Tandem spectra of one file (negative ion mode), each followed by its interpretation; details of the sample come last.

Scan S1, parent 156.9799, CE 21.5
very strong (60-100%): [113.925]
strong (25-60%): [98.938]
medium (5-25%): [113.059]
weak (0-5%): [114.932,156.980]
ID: Reads as inorganic or metal-containing ion. Retention 842 s.

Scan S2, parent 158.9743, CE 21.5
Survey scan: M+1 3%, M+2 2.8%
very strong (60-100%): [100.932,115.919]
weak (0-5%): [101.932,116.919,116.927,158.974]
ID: Reads as inorganic or metal-containing ion. Retention 844 s.

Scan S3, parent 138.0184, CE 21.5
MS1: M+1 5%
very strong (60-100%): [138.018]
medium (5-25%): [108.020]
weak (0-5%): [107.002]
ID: Reads as inorganic or metal-containing ion. This scan alone may not settle the call. Retention 836 s.

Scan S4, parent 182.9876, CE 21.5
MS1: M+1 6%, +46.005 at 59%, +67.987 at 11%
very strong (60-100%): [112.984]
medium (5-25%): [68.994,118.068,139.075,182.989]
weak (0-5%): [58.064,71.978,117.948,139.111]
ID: Reads as inorganic or metal-containing ion. This scan alone may not settle the call. Retention 833 s.

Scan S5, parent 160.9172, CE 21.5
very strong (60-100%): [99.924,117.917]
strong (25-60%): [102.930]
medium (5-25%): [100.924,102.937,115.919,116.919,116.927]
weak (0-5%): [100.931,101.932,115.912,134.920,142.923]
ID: Reads as inorganic or metal-containing ion. The spectrum may be mixed. Retention 843 s.

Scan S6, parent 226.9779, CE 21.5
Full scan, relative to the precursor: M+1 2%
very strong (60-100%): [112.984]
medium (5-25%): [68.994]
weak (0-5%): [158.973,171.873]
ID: Reads as inorganic or metal-containing ion. This scan alone may not settle the call. Retention 845 s.

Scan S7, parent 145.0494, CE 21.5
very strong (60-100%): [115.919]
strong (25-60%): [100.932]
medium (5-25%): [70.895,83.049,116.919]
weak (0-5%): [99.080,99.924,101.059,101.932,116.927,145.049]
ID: Reads as inorganic or metal-containing ion. The spectrum may be mixed. Retention 842 s.

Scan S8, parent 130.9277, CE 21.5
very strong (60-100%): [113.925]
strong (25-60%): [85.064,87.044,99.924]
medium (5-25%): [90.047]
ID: Reads as inorganic or metal-containing ion. The spectrum may be mixed. Retention 843 s.

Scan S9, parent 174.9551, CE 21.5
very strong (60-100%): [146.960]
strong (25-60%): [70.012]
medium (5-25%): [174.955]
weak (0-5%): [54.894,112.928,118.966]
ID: Reads as inorganic or metal-containing ion. This scan alone may not settle the call. Retention 845 s.

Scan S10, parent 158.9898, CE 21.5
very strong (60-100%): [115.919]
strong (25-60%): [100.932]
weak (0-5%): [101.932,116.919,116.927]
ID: Reads as inorganic or metal-containing ion. The spectrum may be mixed. Retention 838 s.

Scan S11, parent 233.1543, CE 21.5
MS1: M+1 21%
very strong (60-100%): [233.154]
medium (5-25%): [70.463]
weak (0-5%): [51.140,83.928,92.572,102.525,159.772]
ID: Ion formula probably C15H21O2-. This scan alone may not settle the call. Retention 829 s.

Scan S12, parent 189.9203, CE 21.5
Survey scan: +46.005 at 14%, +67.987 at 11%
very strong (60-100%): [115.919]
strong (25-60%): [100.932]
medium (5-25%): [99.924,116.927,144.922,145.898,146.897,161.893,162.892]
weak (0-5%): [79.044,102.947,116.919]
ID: Reads as inorganic or metal-containing ion. Retention 844 s.

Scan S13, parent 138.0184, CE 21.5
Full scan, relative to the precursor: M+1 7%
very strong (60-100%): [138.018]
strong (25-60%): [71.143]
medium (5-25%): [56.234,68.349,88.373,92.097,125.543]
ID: Reads as inorganic or metal-containing ion. This scan alone may not settle the call. Retention 825 s.

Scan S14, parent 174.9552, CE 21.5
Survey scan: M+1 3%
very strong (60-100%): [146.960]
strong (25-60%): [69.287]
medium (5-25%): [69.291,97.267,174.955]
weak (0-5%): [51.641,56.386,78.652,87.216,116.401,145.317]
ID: Reads as inorganic or metal-containing ion. This scan alone may not settle the call. Retention 824 s.

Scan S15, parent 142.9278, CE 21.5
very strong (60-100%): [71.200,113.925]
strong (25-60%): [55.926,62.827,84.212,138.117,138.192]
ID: Reads as inorganic or metal-containing ion. This scan alone may not settle the call. The spectrum may be mixed. Retention 829 s.

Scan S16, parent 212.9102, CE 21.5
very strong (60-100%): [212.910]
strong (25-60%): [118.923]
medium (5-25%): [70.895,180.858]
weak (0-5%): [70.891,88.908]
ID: Reads as inorganic or metal-containing ion. This scan alone may not settle the call. Retention 839 s.

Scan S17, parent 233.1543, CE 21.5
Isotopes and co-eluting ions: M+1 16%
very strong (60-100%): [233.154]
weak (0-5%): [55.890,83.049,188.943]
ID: Ion formula probably C15H21O2-. This scan alone may not settle the call. Retention 819 s.

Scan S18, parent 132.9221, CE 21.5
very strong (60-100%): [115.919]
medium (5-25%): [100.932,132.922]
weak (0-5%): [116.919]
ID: Reads as inorganic or metal-containing ion. This scan alone may not settle the call. Retention 835 s.

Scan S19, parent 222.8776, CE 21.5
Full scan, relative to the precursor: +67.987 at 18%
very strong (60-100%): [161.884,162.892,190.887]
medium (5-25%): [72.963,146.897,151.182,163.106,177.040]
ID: Reads as inorganic or metal-containing ion. Retention 844 s.

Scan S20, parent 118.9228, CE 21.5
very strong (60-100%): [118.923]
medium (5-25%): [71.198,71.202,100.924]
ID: Reads as inorganic or metal-containing ion. This scan alone may not settle the call. The spectrum may be mixed. Retention 841 s.

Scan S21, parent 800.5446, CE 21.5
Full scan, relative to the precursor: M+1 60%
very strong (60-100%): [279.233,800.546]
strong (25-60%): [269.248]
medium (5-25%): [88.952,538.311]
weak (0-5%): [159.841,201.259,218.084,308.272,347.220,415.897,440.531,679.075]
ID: Probably PE 36:3, C41H76NO8P, as [M+CH3COO]-. Another ion of the same compound would help confirm this. Retention 831 s.
Peaks: 269.248: C17H33O2- | 279.233: C18H31O2- | 800.546: C43H79NO10P- precursor

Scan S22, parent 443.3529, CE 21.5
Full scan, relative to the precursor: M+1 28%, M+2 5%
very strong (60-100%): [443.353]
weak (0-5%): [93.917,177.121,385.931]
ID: Ion formula probably C29H47O3-. This scan alone may not settle the call. Retention 831 s.

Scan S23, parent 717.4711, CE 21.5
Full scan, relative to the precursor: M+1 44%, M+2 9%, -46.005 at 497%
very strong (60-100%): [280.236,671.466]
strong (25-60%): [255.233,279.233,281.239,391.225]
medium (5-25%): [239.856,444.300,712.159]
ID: The ion is C38H70O10P-. Retention 820 s.
Peaks: 255.233: C16H31O2- | 279.233: C18H31O2- | 391.225: C19H36O6P- | 671.466: C37H68O8P- (loss of CH2O2)

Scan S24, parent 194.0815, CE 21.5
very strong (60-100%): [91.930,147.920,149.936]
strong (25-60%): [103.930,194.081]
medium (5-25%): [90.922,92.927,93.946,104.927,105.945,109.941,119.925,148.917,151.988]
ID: Reads as inorganic or metal-containing ion. The spectrum may be mixed. Retention 840 s.

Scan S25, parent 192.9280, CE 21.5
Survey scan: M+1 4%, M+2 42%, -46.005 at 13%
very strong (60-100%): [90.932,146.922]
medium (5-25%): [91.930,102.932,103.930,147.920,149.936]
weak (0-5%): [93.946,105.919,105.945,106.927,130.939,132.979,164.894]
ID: Reads as inorganic or metal-containing ion. Retention 836 s.

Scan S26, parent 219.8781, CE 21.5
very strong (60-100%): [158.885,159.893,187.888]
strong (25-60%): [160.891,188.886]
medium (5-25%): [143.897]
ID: Reads as inorganic or metal-containing ion. Retention 836 s.

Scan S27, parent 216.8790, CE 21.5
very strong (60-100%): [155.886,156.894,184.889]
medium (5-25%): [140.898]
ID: Reads as inorganic or metal-containing ion. Retention 842 s.

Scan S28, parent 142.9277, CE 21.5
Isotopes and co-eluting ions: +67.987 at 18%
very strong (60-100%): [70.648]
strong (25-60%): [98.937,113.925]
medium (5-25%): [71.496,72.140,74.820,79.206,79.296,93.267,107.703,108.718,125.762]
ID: Reads as inorganic or metal-containing ion. This scan alone may not settle the call. Retention 840 s.

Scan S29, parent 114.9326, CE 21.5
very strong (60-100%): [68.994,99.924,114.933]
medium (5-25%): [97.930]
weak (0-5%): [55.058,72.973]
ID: Reads as inorganic or metal-containing ion. This scan alone may not settle the call. The spectrum may be mixed. Retention 842 s.

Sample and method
Organism or sample type: Solanum lycopersicum
Instrument: Thermo Q Exactive Plus Orbitrap
Sample metadata: method: C30 reversed phase, negative mode; extract: isopropanol/chloroform/methanol lipid extraction; treatment: hypoxia (48 h waterlogging); material: roots; strain: Moneymaker
Project: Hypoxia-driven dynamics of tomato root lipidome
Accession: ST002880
